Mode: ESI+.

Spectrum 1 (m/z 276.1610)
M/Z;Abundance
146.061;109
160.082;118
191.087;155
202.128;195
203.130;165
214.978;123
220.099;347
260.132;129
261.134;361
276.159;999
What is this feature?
Tentative composition C16H22NO3+. A better scan would help confirm this. tR 405 s.

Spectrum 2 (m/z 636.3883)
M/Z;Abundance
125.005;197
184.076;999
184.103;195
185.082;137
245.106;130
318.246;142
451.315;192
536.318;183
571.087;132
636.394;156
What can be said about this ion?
Tentative composition C31H59NO10P+. tR 419 s.
Annotated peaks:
184.076 C12H10NO+
245.106 C14H15NO3+•
636.394 C31H59NO10P+ precursor

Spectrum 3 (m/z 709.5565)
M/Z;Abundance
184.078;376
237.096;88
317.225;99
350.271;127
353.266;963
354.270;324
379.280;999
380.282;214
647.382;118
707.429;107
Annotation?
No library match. Formula: undetermined. tR 515 s.

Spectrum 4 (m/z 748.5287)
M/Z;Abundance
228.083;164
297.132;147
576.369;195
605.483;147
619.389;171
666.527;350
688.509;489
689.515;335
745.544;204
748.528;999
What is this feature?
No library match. Formula: undetermined. Losses from the precursor: C2H4O2 to 688.509. tR 701 s.

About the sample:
Organism or sample type: Mus musculus
Mass spectrometer: maXis
Study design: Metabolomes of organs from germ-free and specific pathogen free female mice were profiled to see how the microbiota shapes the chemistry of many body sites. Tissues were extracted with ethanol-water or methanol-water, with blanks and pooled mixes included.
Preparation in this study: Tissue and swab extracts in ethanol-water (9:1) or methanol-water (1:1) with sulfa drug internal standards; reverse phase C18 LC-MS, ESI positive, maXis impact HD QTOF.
Health: healthy
Sex: female
Extract: ethanol-water (9:1)
Method: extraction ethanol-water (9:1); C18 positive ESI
Genotype: specific pathogen free
Project: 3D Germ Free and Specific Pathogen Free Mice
Keywords: mouse
